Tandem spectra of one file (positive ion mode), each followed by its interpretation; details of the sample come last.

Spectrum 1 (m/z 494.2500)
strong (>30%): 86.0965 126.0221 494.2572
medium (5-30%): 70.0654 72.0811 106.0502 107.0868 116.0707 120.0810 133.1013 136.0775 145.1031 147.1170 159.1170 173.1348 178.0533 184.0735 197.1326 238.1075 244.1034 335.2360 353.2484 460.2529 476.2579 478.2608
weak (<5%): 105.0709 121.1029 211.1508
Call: Small ions: 159.1170 C12H15+, 147.1170 C11H15+, 133.1013 C10H13+, 120.0810 C8H10N+, 116.0707 C5H10NO2+, 106.0502 C3H8NO3+, 105.0709 C8H9+, 86.0965 C5H12N+, 72.0811 C4H10N+, 70.0654 C4H8N+. Often a marker: 120.0810 (phenylalanine immonium), 70.0654 (proline immonium); isomers are possible. Candidate ion formulas, none certain: C22H41NO9P+, score 0.13. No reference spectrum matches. RT = 3.3 min

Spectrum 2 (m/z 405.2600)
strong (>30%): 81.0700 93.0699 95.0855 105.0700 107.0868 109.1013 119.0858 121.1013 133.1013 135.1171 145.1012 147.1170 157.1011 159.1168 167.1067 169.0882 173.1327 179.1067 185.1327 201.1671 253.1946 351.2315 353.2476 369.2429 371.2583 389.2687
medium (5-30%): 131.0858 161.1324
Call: Small ions: 173.1327 C13H17+, 161.1324 C12H17+, 159.1168 C12H15+, 157.1011 C12H13+, 147.1170 C11H15+, 145.1012 C11H13+, 135.1171 C10H15+, 133.1013 C10H13+, 131.0858 C10H11+, 121.1013 C9H13+, 119.0858 C9H11+, 109.1013 C8H13+, 105.0700 C8H9+, 95.0855 C7H11+, 93.0699 C7H9+, 81.0700 C6H9+. Formula: undetermined. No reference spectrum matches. RT = 3.3 min

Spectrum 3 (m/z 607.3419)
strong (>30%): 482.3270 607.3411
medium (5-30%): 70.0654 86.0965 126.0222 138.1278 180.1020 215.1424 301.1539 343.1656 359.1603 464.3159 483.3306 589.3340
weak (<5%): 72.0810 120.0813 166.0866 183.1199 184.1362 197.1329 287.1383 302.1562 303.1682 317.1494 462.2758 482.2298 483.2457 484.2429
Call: Mass differences fit H2O to 589.3340. Small ions: 138.1278 C9H16N+, 120.0813 C8H10N+, 86.0965 C5H12N+, 72.0810 C4H10N+, 70.0654 C4H8N+. Often a marker: 86.0965 (leucine or isoleucine immonium), 70.0654 (proline immonium); isomers are possible. Candidate ion formulas, none certain: C32H51N2O7S+, score 0.21. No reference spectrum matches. RT = 3.3 min

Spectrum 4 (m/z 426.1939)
strong (>30%): 165.0911 [C10H13O2+]
medium (5-30%): 126.0221 [C2H8NO3S+] 149.0963 [C10H13O+] 166.0945 177.0910 [C11H13O2+] 189.0912 [C12H13O2+] 203.1069 [C13H15O2+] 205.1226 [C13H17O2+] 208.0639 [C7H14NO4S+] 283.1685 [C19H23O2+ (loss of C2H9NO4S)] 301.1791 [C19H25O3+ (loss of C2H7NO3S)] 302.1821 426.1945 [C21H32NO6S+ precursor]
weak (<5%): 93.0698 97.1012 [C7H13+] 109.1013 [C8H13+] 121.1012 125.0964 [C8H13O+] 137.0964 191.1068 204.1105 255.1738 273.1482 273.1844 [C18H25O2+ (loss of C3H7NO4S)] 284.1719
Call: C21H32NO6S+; most likely C21H31NO6S as [M+H]+. No structure assigned. RT = 3.3 min

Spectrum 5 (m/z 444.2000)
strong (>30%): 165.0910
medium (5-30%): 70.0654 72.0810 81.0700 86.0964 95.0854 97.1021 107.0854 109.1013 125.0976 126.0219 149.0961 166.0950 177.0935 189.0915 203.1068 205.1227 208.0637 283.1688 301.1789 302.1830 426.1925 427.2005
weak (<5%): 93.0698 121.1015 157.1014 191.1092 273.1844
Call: Small ions: 109.1013 C8H13+, 107.0854 C8H11+, 97.1021 C7H13+, 95.0854 C7H11+, 86.0964 C5H12N+, 81.0700 C6H9+, 72.0810 C4H10N+, 70.0654 C4H8N+. Often a marker: 86.0964 (leucine or isoleucine immonium); isomers are possible. Formula: undetermined. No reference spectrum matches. RT = 3.4 min

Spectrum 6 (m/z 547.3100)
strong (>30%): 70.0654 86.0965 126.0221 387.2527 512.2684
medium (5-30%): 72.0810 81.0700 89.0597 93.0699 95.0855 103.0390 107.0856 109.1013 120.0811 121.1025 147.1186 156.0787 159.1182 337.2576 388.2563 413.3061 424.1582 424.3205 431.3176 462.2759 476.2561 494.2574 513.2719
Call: Small ions: 120.0811 C8H10N+, 109.1013 C8H13+, 107.0856 C8H11+, 103.0390 C4H7O3+, 95.0855 C7H11+, 93.0699 C7H9+, 89.0597 C4H9O2+, 86.0965 C5H12N+, 81.0700 C6H9+, 72.0810 C4H10N+, 70.0654 C4H8N+. Often a marker: 86.0965 (leucine or isoleucine immonium), 70.0654 (proline immonium); isomers are possible. Formula: undetermined. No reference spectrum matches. RT = 3.4 min

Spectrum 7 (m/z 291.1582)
strong (>30%): 91.0542 [C7H7+] 166.0863 200.2010 227.1430 [C16H19O+ (loss of CH2O2 + H2O)] 245.1535 [C16H21O2+ (loss of CH2O2)] 291.1591 [C17H23O4+ precursor]
medium (5-30%): 58.0656 81.0700 [C6H9+] 93.0699 [C7H9+ (loss of C10H14O4)] 95.0855 [C7H11+ (loss of C10H12O4)] 97.0649 [C6H9O+ (loss of C11H14O3)] 105.0699 [C8H9+ (loss of C9H14O4)] 107.0860 [C8H11+ (loss of C9H12O4)] 109.1012 [C8H13+ (loss of C9H10O4)] 119.0858 [C9H11+ (loss of C8H12O4)] 145.1014 [C11H13+ (loss of C6H10O4)] 147.1170 [C11H15+ (loss of C6H8O4)] 151.1118 [C10H15O+ (loss of C7H8O3)] 159.1168 [C12H15+ (loss of C5H8O4)] 167.0903 169.1013 [C13H13+ (loss of C4H10O4)] 179.0708 [C10H11O3+ (loss of C7H12O)] 185.1327 [C14H17+ (loss of C3H6O4)] 209.1334 [C16H17+ (loss of CH6O4)] 228.1471 229.1586 [C16H21O+ (loss of CH2O3)] 246.1573 273.1524
Call: C17H23O4+; most likely C17H22O4 as [M+H]+. No structure assigned. RT = 3.4 min

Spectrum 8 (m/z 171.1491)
strong (>30%): 72.0446 [C3H6NO+ (loss of C6H13N)] 89.0710 [C3H9N2O+ (loss of C6H10)] 171.1492 [C9H19N2O+ precursor]
medium (5-30%): 55.0547 [C4H7+ (loss of C5H12N2O)] 83.0856 [C6H11+ (loss of C3H8N2O)] 122.0194 148.9774 150.0144
weak (<5%): 67.0551 [C5H7+ (loss of C4H12N2O)] 69.0706 81.0706 [C6H9+ (loss of C3H10N2O)] 86.0974 [C5H12N+ (loss of C4H7NO)] 90.0752 95.0865 [C7H11+ (loss of C2H8N2O)] 126.0930 130.9683
Call: Tentatively 3-Cyclohexyl-1,1-dimethylurea, CN(C)C(=O)NC1CCCCC1 (C9H18N2O, [M+H]+). RT = 3.4 min.
Possible structures for C9H18N2O [M+H]+ (probability): 3-Cyclohexyl-1,1-dimethylurea, CN(C)C(=O)NC1CCCCC1 62% | something else 38%

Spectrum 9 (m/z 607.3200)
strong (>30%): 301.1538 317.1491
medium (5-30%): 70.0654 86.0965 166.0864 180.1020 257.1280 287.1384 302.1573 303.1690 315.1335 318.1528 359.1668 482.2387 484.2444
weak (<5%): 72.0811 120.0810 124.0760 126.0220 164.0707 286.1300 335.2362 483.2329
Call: Small ions: 86.0965 C5H12N+, 70.0654 C4H8N+. Formula: undetermined. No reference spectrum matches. RT = 3.5 min

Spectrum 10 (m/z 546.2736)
strong (>30%): 76.0395 [C2H6NO2+] 319.2415 [C24H31+] 337.2521 [C24H33O+] 412.2848 [C23H40O6+•] 413.2880
medium (5-30%): 81.0700 [C6H9+] 86.0964 [C5H12N+] 95.0855 [C7H11+] 107.0855 [C8H11+] 121.1013 [C9H13+] 145.1014 [C11H13+] 147.1169 [C11H15+] 158.0812 [C7H12NO3+] 159.1169 [C12H15+] 185.1327 [C14H17+] 199.1485 [C15H19+] 209.1326 [C16H17+] 211.1483 [C16H19+] 213.1638 [C16H21+] 223.1483 [C17H19+] 225.1637 [C17H21+] 227.1433 [C16H19O+] 227.1785 [C17H23+] 241.1951 [C18H25+] 320.2451 338.2555 430.2954 431.2989
Call: [M+H]+ of C26H43NO9S; a weak lead is CC(CCC(=O)NCC(=O)O)C1CCC2C3C(O)CC4CC(OS(=O)(=O)O)CCC4(C)C3CC(O)C12C or something close to it. Likely class: Steroids and steroid derivatives. RT = 3.5 min.
Possible structures for C26H43NO9S [M+H]+ (probability): CC(CCC(=O)NCC(=O)O)C1CCC2C3C(O)CC4CC(OS(=O)(=O)O)CCC4(C)C3CC(O)C12C 20% | CC(CCC(=O)NCC(=O)O)C1CCC2C3C(OS(=O)(=O)O)CC4CC(O)CCC4(C)C3CC(O)C12C 6% | something else 74%

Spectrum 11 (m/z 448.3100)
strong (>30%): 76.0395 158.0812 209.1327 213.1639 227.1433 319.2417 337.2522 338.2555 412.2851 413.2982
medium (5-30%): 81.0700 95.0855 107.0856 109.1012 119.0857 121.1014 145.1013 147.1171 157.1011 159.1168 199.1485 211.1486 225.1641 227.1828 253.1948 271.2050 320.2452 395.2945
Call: Small ions: 159.1168 C12H15+, 157.1011 C12H13+, 147.1171 C11H15+, 145.1013 C11H13+, 121.1014 C9H13+, 119.0857 C9H11+, 109.1012 C8H13+, 107.0856 C8H11+, 95.0855 C7H11+, 81.0700 C6H9+, 76.0395 C2H6NO2+. Formula: undetermined. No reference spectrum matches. RT = 3.5 min

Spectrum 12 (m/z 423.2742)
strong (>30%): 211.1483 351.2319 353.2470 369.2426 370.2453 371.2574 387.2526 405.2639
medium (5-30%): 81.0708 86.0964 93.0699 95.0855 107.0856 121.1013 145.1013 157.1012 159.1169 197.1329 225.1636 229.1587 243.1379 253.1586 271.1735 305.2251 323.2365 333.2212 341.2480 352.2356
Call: Mass differences fit H2O to 405.2639, 2 H2O to 387.2526, 3 H2O to 369.2426. Small ions: 159.1169 C12H15+, 157.1012 C12H13+, 145.1013 C11H13+, 121.1013 C9H13+, 107.0856 C8H11+, 95.0855 C7H11+, 93.0699 C7H9+, 86.0964 C5H12N+, 81.0708 C6H9+. Often a marker: 86.0964 (leucine or isoleucine immonium); isomers are possible. Formula: undetermined. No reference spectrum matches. RT = 3.5 min

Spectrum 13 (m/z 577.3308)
strong (>30%): 577.3307 [C31H49N2O6S+ precursor]
medium (5-30%): 86.0965 [C5H12N+] 126.0220 [C2H8NO3S+] 337.2519 452.3164 453.3198 462.2671 [C26H40NO4S+ (loss of C5H9NO2)]
weak (<5%): 70.0654 [C4H8N+] 72.0810 [C4H10N+] 81.0700 [C6H9+] 89.0597 93.0698 [C7H9+] 107.0858 [C8H11+] 119.0857 [C9H11+] 120.0809 [C8H10N+] 133.0865 145.1031 157.1030 159.1172 [C12H15+] 166.0887 [C6H16NO2S+] 175.1481 [C13H19+] 199.1488 [C15H19+] 208.0639 [C7H14NO4S+] 209.1329 217.1624 [C12H25OS+] 227.1433 [C16H19O+] 236.1649 [C14H22NO2+] 319.2414
Call: Best ion formula, uncertain: C31H49N2O6S+. Likely class: Steroids and steroid derivatives. RT = 3.5 min

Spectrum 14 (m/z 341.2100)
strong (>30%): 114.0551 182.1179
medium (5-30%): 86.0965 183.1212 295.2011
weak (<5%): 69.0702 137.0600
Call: Small ions: 114.0551 C5H8NO2+, 86.0965 C5H12N+. Formula: undetermined. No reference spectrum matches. RT = 3.5 min

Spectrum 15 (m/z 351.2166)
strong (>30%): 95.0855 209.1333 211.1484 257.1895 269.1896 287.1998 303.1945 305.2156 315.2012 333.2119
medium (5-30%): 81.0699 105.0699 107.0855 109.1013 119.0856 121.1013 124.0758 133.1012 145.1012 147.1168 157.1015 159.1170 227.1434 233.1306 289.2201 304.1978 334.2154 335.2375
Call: Mass differences fit CH2O2 + H2O to 287.1998. Small ions: 159.1170 C12H15+, 157.1015 C12H13+, 147.1168 C11H15+, 145.1012 C11H13+, 133.1012 C10H13+, 121.1013 C9H13+, 119.0856 C9H11+, 109.1013 C8H13+, 107.0855 C8H11+, 105.0699 C8H9+, 95.0855 C7H11+, 81.0699 C6H9+. Formula: undetermined. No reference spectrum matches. RT = 3.5 min

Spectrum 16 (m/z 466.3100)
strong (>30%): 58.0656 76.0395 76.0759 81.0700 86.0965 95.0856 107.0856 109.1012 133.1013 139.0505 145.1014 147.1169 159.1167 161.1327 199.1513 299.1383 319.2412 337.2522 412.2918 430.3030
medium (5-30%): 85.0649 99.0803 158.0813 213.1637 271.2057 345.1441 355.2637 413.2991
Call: Small ions: 161.1327 C12H17+, 159.1167 C12H15+, 147.1169 C11H15+, 145.1014 C11H13+, 133.1013 C10H13+, 109.1012 C8H13+, 107.0856 C8H11+, 95.0856 C7H11+, 86.0965 C5H12N+, 81.0700 C6H9+, 76.0759 C3H10NO+, 76.0395 C2H6NO2+, 58.0656 C3H8N+. Often a marker: 86.0965 (leucine or isoleucine immonium); isomers are possible. Candidate ion formulas, none certain: C25H44N3O3S+, score 0.09. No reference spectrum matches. RT = 3.5 min

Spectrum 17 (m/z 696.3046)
strong (>30%): 301.1539 447.2156
medium (5-30%): 70.0654 [C4H8N+] 72.0810 [C4H10N+] 86.0965 [C5H12N+] 120.0822 136.0778 180.1019 [C10H14NO2+] 257.1644 [C16H21N2O+] 271.1471 283.1436 299.1389 302.1573 303.1731 333.1880 [C20H29O2S+] 343.1713 346.1916 347.2012 374.1935 392.2048 408.1580 409.1695 448.2207 450.1694 [C21H28N3O6S+] 571.2209 [C28H35N4O7S+ (loss of C7H11NO)] 572.2275 573.2313 696.3073 [C35H46N5O8S+ precursor]
Call: C35H46N5O8S+; most likely C35H45N5O8S as [M+H]+. No structure assigned. Likely class: Tetrapyrroles and derivatives. RT = 3.5 min

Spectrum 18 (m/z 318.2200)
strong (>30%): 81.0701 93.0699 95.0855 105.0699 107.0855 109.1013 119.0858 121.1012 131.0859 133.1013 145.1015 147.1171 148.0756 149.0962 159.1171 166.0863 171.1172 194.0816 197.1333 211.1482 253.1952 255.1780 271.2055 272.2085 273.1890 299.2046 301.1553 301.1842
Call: Small ions: 171.1172 C13H15+, 159.1171 C12H15+, 147.1171 C11H15+, 145.1015 C11H13+, 133.1013 C10H13+, 131.0859 C10H11+, 121.1012 C9H13+, 119.0858 C9H11+, 109.1013 C8H13+, 107.0855 C8H11+, 105.0699 C8H9+, 95.0855 C7H11+, 93.0699 C7H9+, 81.0701 C6H9+. Formula: undetermined. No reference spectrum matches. RT = 3.5 min

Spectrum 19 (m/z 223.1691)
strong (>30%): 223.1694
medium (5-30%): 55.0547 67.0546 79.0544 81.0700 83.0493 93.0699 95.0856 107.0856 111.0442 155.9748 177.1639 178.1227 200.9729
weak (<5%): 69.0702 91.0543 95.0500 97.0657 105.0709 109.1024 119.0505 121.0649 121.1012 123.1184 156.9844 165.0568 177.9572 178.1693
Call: Mass differences fit CH2O2 to 177.1639. Small ions: 121.1012 C9H13+, 107.0856 C8H11+, 105.0709 C8H9+, 97.0657 C6H9O+, 95.0856 C7H11+, 95.0500 C6H7O+, 93.0699 C7H9+, 91.0543 C7H7+, 81.0700 C6H9+, 79.0544 C6H7+, 69.0702 C5H9+, 67.0546 C5H7+, 55.0547 C4H7+. Often a marker: 91.0543 (benzyl or tropylium); isomers are possible. Formula: undetermined. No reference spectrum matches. RT = 3.5 min

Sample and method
Sample origin: Mus musculus
Acquired on: Q Exactive
Run details: method: RPLC positive mode Q Exactive; material: feces; medium: high-fat diet; genotype: Ldlr knockout; time: age 14.5 weeks; treatment: air (control); health: healthy
Study: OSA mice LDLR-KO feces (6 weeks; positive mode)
